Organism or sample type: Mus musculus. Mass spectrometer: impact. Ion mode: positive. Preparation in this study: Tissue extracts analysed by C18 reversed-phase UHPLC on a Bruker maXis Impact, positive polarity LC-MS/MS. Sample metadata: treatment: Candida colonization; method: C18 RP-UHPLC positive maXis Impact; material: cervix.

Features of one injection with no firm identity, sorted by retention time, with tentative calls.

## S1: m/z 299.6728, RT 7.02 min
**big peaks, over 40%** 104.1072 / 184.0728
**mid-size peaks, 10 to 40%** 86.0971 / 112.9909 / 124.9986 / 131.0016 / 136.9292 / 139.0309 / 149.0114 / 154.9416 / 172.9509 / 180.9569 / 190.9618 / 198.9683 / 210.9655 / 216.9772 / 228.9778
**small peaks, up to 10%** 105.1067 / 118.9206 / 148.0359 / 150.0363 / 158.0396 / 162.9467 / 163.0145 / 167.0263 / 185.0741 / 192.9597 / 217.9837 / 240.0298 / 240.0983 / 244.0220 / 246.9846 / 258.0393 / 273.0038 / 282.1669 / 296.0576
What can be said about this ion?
Small ions: 86.0971 C5H12N+.

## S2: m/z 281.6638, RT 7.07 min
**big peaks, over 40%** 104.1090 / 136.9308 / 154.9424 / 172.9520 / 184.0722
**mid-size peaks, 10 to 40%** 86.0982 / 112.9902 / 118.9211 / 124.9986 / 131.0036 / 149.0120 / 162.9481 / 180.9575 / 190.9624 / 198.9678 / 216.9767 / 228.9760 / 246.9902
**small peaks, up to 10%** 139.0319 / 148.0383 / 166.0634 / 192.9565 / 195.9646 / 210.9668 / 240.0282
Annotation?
Likely inorganic or metal-containing ion. A better scan would help confirm this. Estimated probability 0.70.

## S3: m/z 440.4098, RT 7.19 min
**big peaks, over 40%** 283.2627 [C18H35O2+] / 340.3208 [C21H42NO2+] / 440.4091 [precursor]
**mid-size peaks, 10 to 40%** 102.0923 [C5H12NO+] / 284.2658 / 300.2896 [C18H38NO2+] / 341.3247
**small peaks, up to 10%** 85.0668 / 123.1162 [C9H15+] / 184.0736 / 301.2906 / 313.2718 / 384.3439 / 437.2007 / 438.2094
What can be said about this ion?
C27H54NO3+; most likely C27H53NO3 as [M+H]+. No structure assigned. Class: Fatty Acyls. A better scan would help confirm this. Estimated probability 0.90.
Ranked candidates for C27H53NO3 [M+H]+: CCCCCCCCCCCCCCCC(=O)OCCN1C(C)(C)CC(O)CC1(C)C (in silico) 19% | other 81%

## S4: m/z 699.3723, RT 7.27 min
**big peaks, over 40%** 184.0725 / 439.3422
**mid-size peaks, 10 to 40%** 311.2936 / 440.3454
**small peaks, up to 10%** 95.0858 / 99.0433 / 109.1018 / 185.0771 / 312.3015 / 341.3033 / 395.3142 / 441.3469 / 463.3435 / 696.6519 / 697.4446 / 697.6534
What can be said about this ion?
Tentative formulas, best first: C38H50F3N4O5+, score 0.45; C37H56NaO11+, score 0.13.

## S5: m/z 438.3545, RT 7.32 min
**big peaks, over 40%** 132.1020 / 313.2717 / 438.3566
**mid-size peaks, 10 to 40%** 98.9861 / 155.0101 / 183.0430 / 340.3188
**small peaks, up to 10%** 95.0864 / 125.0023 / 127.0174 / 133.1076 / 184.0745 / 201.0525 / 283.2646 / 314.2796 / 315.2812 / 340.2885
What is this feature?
C24H49NNaO4+; most likely C24H49NO4 as [M+Na]+. No structure assigned.

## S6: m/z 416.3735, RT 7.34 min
**big peaks, over 40%** 132.1021 [C6H14NO2+] / 311.2943 [C20H39O2+]
**mid-size peaks, 10 to 40%** 312.2971 / 416.3730 [precursor]
**small peaks, up to 10%** 88.0766 [C4H10NO+] / 114.0912 [C6H12NO+] / 133.1051 / 150.1124 [C6H16NO3+] / 184.0718 / 283.2619 [C18H35O2+] / 313.2981
Which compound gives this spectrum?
Tentatively CCCCCCCCCCCCCCCCCC(=O)OCCN(CCO)CCO or a related isomer (C24H49NO4, [M+H]+). Estimated probability 0.62.
Ranked candidates for C24H49NO4 [M+H]+: CCCCCCCCCCCCCCCCCC(=O)OCCN(CCO)CCO 62% | other 38%

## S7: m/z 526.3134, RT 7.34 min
**big peaks, over 40%** 341.3048 [C21H41O3+]
**mid-size peaks, 10 to 40%** 155.0112 [C3H8O5P+] / 184.0725 / 342.3077
**small peaks, up to 10%** 88.0405 / 98.9839 [H4O4P+] / 104.1072 [C5H14NO+] / 173.0200 [C3H10O6P+] / 354.3003 [C21H40NO3+] / 355.3029 / 524.3753
Best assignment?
A weak lead: LPS 18:0, C24H48NO9P, [M+H]+. Estimated probability 0.57.

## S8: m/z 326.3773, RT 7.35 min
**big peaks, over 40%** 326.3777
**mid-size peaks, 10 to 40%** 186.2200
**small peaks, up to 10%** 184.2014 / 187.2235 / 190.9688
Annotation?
The ion is C22H48N+. A better scan would help confirm this.

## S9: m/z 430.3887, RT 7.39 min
**big peaks, over 40%** 311.2939 [C20H39O2+]
**mid-size peaks, 10 to 40%** 312.2973 / 430.3889 [precursor]
Annotation?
Tentatively bis(2-hydroxyethyl)-methyl-(2-octadecanoyloxyethyl)azanium, CCCCCCCCCCCCCCCCCC(=O)OCC[N+](C)(CCO)CCO or a related isomer (C25H52NO4, [M]+). Estimated probability 0.62.
Ranked candidates: bis(2-hydroxyethyl)-methyl-(2-octadecanoyloxyethyl)azanium, CCCCCCCCCCCCCCCCCC(=O)OCC[N+](C)(CCO)CCO as [M]+ 62% | 2-(2-prop-2-enoxyethoxy)ethyl octadecanoate, C=CCOCCOCCOC(=O)CCCCCCCCCCCCCCCCC as [M+NH4]+ 4% | 2-[2-[2-(methylamino)ethoxy]ethoxy]ethyl octadecanoate, CCCCCCCCCCCCCCCCCC(=O)OCCOCCOCCNC as [M+H]+ 3% | other 31%

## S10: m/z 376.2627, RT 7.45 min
**big peaks, over 40%** 145.1009 [C11H13+] / 159.1167 [C12H15+]
**mid-size peaks, 10 to 40%** 86.0610 [C4H8NO+] / 117.0700 [C9H9+] / 119.0853 [C9H11+] / 131.0858 [C10H11+] / 146.1055 / 185.1326 [C14H17+] / 376.2614 [precursor]
**small peaks, up to 10%** 112.0774 / 129.0708 [C10H9+] / 132.0901 / 133.1020 / 138.0910 / 143.0855 [C11H11+] / 157.1022 [C12H13+] / 160.1209 / 171.1155 / 249.1616 / 270.1887
Identity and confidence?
Ion formula probably C26H34NO+. Estimated probability 0.58.

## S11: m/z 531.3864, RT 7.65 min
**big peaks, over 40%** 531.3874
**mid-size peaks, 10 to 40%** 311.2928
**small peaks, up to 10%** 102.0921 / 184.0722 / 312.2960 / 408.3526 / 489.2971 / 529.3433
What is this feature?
Ion formula probably C27H56NaO8+. This ion alone may not settle the call.

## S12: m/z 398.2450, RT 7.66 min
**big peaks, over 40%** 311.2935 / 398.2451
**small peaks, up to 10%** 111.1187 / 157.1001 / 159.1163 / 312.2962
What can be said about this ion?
The ion is C26H33NNaO+. This ion alone may not settle the call.

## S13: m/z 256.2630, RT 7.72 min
**big peaks, over 40%** 256.2626 [precursor]
**mid-size peaks, 10 to 40%** 102.0919 [C5H12NO+]
**small peaks, up to 10%** 116.1086
Which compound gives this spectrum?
C16H34NO+; most likely C16H33NO as [M+H]+. No structure assigned. A better scan would help confirm this. Estimated probability 0.76.
Ranked candidates for C16H33NO [M+H]+: Palmitamide, CCCCCCCCCCCCCCCC(N)=O 25% | other 75%

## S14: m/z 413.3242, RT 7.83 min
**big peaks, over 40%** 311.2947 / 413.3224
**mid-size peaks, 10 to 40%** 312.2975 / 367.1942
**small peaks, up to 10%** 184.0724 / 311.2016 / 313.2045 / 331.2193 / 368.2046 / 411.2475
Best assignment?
Tentative formulas, best first: C24H45O5+, score 0.18.

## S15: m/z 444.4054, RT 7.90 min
**big peaks, over 40%** 311.2940 [C20H39O2+]
**mid-size peaks, 10 to 40%** 312.2979 / 444.4035 [precursor]
What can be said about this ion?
Ion formula probably C26H54NO4+. Estimated probability 0.68.
Ranked candidates for C26H54NO4 [M]+: CCCCCCCCCCCCCCCCCC(=O)OCC[N+](C)(C)CCOCCO (in silico) 11% | other 89%
